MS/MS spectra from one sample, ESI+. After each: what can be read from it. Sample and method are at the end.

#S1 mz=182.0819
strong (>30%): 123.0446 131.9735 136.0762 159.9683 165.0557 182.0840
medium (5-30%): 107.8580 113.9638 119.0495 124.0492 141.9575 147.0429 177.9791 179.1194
Losses from the precursor: NH3 to 165.0557, CH2O2 to 136.0762. [M+H]+ of C9H11NO3, probably Tyrosine, NC(Cc1ccc(O)cc1)C(=O)O. Class: Carboxylic acids and derivatives. Elutes at 0.7 min.
Ranked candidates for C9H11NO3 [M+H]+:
Tyrosine, NC(Cc1ccc(O)cc1)C(=O)O: 0.89
something else: 0.11

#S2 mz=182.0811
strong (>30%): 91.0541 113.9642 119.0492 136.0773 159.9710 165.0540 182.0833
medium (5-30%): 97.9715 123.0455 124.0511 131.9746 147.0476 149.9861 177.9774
Losses from the precursor: NH3 to 165.0540. Ion formula C9H12NO3+; adduct and structure open. Elutes at 0.7 min.

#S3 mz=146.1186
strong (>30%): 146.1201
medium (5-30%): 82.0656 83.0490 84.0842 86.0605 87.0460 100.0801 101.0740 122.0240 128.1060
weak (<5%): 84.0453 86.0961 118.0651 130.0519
Losses from the precursor: C3H9N to 87.0460. Low-mass fragments fit 86.0961 C5H12N+, 86.0605 C4H8NO+. Often a marker: 86.0961 (leucine or isoleucine immonium); isomers are possible. No confident formula. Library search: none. Elutes at 0.7 min.

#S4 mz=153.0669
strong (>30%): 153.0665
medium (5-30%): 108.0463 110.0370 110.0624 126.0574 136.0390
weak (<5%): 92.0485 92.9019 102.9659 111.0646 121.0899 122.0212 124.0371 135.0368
Losses from the precursor: HCN to 126.0574, HNCO to 110.0624, CH3NO to 108.0463. No confident formula. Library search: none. Elutes at 0.6 min.

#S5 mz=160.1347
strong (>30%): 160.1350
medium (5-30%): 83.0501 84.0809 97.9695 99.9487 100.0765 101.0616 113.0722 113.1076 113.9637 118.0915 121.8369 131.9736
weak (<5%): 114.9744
Losses from the precursor: C3H9N to 101.0616. Tentative composition C8H18NO2+. A better scan would help confirm this. Elutes at 0.6 min.

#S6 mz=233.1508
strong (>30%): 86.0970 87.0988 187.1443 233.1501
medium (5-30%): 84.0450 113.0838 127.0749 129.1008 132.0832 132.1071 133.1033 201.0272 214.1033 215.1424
C10H21N2O4+; most likely C10H20N2O4 as [M+H]+. No structure assigned. Elutes at 0.6 min.

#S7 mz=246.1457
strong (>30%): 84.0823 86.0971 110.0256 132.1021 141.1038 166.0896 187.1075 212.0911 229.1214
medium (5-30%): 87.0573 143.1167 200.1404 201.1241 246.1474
Losses from the precursor: CH3NO to 201.1241, CH2O2 to 200.1404. C10H20N3O4+; most likely C10H19N3O4 as [M+H]+. No structure assigned. Elutes at 0.7 min.

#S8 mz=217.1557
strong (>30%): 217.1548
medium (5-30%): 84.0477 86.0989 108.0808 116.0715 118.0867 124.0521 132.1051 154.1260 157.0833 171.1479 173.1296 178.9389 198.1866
Tentative composition C10H21N2O3+. Elutes at 0.6 min.

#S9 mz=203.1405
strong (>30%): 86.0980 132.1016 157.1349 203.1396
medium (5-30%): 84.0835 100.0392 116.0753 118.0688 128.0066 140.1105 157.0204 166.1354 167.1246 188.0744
Losses from the precursor: CH2O2 to 157.1349. C9H19N2O3+; most likely C9H18N2O3 as [M+H]+. No structure assigned. Elutes at 0.6 min.

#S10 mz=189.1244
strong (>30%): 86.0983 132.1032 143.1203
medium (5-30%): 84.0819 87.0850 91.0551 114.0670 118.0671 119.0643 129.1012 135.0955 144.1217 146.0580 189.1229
Losses from the precursor: CH2O2 to 143.1203. C8H17N2O3+; most likely C8H16N2O3 as [M+H]+. No structure assigned. Elutes at 0.6 min.

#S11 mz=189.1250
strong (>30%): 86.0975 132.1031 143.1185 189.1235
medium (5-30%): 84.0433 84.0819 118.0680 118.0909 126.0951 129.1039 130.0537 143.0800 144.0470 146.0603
Losses from the precursor: C2H4O2 to 129.1039. C8H17N2O3+; most likely C8H16N2O3 as [M+H]+. No structure assigned. Class: Carboxylic acids and derivatives. A better scan would help confirm this. Elutes at 0.6 min.
Ranked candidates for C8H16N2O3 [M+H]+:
Gly-Leu, CC(C)CC(NC(=O)CN)C(=O)O: 0.23
Gly-Ile, CCC(C)C(NC(=O)CN)C(=O)O: 0.05
something else: 0.72

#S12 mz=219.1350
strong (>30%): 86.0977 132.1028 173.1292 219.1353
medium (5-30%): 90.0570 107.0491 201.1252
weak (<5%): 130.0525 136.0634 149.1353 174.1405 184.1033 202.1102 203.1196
Losses from the precursor: H2O to 201.1252, CH2O2 to 173.1292. [M+H]+ of C9H18N2O4; a weak lead is Serylleucine, CC(C)CC(NC(=O)C(N)CO)C(=O)O or something close to it. Class: Carboxylic acids and derivatives. Elutes at 0.6 min.
Ranked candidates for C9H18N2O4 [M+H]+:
Serylleucine, CC(C)CC(NC(=O)C(N)CO)C(=O)O: 0.67
Ser-Ile, CCC(C)C(NC(=O)C(N)CO)C(=O)O: 0.05
something else: 0.28

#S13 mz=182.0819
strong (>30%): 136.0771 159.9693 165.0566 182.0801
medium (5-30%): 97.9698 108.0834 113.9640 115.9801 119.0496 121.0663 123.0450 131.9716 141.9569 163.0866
Losses from the precursor: NH3 to 165.0566, CH2O2 to 136.0771. [M+H]+ of C9H11NO3, probably Tyrosine, NC(Cc1ccc(O)cc1)C(=O)O. Elutes at 0.6 min.

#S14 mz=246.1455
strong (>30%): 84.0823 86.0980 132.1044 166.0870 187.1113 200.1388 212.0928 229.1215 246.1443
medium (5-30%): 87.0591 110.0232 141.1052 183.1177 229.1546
Ion formula C10H20N3O4+; adduct and structure open. A better scan would help confirm this. Some main peaks are unassigned, so the spectrum may be mixed. Elutes at 0.7 min.

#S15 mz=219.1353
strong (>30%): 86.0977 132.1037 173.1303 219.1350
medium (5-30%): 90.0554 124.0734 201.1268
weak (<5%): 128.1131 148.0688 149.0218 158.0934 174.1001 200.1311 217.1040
Losses from the precursor: CH2O2 to 173.1303. Low-mass fragments fit 90.0554 C3H8NO2+, 86.0977 C5H12N+. Often a marker: 86.0977 (leucine or isoleucine immonium); isomers are possible. No confident formula. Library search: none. Elutes at 0.6 min.

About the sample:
Organism or sample type: Homo sapiens
Mass spectrometer: maXis
Preparation in this study: Fecal extracts analysed by untargeted LC-MS/MS on a Bruker maXis qTOF mass spectrometer.
Material: feces
Plant types per week: fewer than 5
Method: maXis qTOF LC-MS/MS
Project: Feature-Based Molecular Networking Workshop - American Gut subset with metadata for plant consumption
